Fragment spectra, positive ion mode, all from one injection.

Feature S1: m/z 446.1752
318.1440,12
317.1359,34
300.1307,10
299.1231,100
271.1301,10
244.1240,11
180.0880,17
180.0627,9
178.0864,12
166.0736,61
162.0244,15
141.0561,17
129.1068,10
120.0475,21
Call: Likely Tetrahydrofolic acid, Nc1nc2c(c(=O)[nH]1)NC(CNc1ccc(C(=O)NC(CCC(=O)O)C(=O)O)cc1)CN2 (C19H23N7O6, [M+H]+). Class: Pteridines and derivatives. Estimated probability 0.78. It comes off at 2.5 min.
Structure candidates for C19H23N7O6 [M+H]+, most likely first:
78% Tetrahydrofolic acid, Nc1nc2c(c(=O)[nH]1)NC(CNc1ccc(C(=O)NC(CCC(=O)O)C(=O)O)cc1)CN2
22% not listed
Peaks:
141.0561 = C7H9O3+
166.0736 = C6H8N5O+
178.0864 = C10H12NO2+
271.1301 = C12H19N2O5+ (C7H5N5O lost)
299.1231 = C11H17N5O5+•
300.1307 = C11H18N5O5+ (C8H6N2O lost)
318.1440 = C14H18N6O3+•

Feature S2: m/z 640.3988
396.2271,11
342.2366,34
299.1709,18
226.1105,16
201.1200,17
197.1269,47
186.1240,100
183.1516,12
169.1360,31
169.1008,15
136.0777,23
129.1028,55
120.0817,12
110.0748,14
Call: Small ions: 129.1028 C6H13N2O+, 120.0817 C8H10N+. Formula: undetermined. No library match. It comes off at 3.7 min.

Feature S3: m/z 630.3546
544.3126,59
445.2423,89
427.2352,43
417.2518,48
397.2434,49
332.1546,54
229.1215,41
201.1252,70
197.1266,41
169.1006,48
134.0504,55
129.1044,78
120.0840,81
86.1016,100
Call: Formula: undetermined. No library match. It comes off at 4.0 min.

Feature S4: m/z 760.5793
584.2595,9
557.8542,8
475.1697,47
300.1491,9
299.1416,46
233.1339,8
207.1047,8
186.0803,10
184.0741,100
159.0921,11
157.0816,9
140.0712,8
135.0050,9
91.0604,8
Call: Probably PC 34:1, C42H82NO8P, as [M+H]+. Estimated probability 0.76. It comes off at 5.8 min.
Peaks:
140.0712 = C7H10NO2+
233.1339 = C18H17+
299.1416 = C15H24O4P+

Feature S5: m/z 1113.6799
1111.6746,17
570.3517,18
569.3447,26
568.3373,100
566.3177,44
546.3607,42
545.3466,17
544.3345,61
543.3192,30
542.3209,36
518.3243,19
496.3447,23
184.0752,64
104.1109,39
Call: Ion formula C56H104N2NaO14P2+; adduct and structure open. This ion alone may not settle the call. Some main peaks are unassigned, so the spectrum may be mixed. It comes off at 6.5 min.

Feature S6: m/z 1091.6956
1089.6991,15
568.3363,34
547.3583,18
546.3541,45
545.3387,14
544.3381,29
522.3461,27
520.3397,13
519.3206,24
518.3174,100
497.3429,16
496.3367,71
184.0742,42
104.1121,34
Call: Tentative composition C56H105N2O14P2+. This ion alone may not settle the call. It comes off at 6.6 min.

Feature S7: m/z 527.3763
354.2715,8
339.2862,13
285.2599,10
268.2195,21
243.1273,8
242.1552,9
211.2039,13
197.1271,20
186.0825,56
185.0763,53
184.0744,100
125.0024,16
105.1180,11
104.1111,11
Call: Formula: undetermined. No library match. It comes off at 6.7 min.

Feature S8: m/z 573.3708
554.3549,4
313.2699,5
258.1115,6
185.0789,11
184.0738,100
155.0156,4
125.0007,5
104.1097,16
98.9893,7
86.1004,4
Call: Tentatively the lipid LPC 22:4 (C30H54NO7P, [M+H]+). The selected precursor is its M+1 isotope peak. Estimated probability 0.65. It comes off at 6.8 min.

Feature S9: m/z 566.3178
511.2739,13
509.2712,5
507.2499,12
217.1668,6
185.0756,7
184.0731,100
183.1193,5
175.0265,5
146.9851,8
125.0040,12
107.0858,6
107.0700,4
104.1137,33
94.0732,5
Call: Precursor loses C3H9N to 507.2499. Small ions: 107.0858 C8H11+. Formula: undetermined. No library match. It comes off at 6.9 min.

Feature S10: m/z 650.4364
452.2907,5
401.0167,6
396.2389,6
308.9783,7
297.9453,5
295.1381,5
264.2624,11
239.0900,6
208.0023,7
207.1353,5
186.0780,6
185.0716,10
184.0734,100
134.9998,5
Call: Probably PS O-27:1, C33H64NO9P, as [M+H]+. Estimated probability 0.72. It comes off at 7.6 min.
Peaks:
208.0023 = C5H7NO6P+

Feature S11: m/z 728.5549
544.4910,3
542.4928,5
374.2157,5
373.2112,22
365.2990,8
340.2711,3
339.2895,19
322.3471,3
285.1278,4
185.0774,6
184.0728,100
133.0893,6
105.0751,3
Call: Tentative composition C41H79NO7P+. It comes off at 8.2 min.

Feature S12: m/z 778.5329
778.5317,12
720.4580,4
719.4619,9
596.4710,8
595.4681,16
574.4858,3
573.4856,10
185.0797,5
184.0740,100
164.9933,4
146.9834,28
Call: Ion formula C42H78NNaO8P+; adduct and structure open. Class: Glycerophospholipids. This scan alone may not settle the call. Estimated probability 0.92. It comes off at 10.6 min.
Peaks:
146.9834 = C2H5NaO4P+
164.9933 = C2H7NaO5P+
778.5317 = C42H78NNaO8P+ (precursor)

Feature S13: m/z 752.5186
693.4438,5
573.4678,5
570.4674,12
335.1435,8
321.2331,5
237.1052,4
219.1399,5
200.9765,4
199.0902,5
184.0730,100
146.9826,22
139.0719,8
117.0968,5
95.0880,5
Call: C42H75NO8P+; most likely C42H74NO8P as [M+H]+. No structure assigned. This scan alone may not settle the call. Estimated probability 0.75. It comes off at 10.8 min.
Peaks:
219.1399 = C14H19O2+
335.1435 = C25H19O+
570.4674 = C33H65NO4P+ (C9H10O4 lost)

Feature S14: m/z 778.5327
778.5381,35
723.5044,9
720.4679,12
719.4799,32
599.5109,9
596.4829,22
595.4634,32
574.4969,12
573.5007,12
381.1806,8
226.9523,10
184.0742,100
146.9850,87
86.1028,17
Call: C44H77NO8P+; most likely C44H76NO8P as [M+H]+. No structure assigned. Class: Glycerophospholipids. Estimated probability 0.97. It comes off at 11.7 min.
Peaks:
146.9850 = C4H4O4P+
574.4969 = C33H69NO4P+
595.4634 = C38H61NO4+•
596.4829 = C35H67NO4P+ (C9H10O4 lost)
778.5381 = C44H77NO8P+ (precursor)

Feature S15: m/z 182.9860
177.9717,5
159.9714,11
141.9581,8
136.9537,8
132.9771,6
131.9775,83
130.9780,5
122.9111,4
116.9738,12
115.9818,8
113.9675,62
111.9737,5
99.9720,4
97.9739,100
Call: Likely inorganic or metal-containing ion. Estimated probability 0.80. It comes off at 14.0 min.

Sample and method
Species: Mus musculus
Instrument: maXis 4G
Preparation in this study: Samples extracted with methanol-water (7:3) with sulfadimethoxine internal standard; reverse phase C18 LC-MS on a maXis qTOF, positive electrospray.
Extract: methanol-water (7:3)
Material: liver
Treatment: PLT bile acid gavage
Title: Bile acids gavage experiment
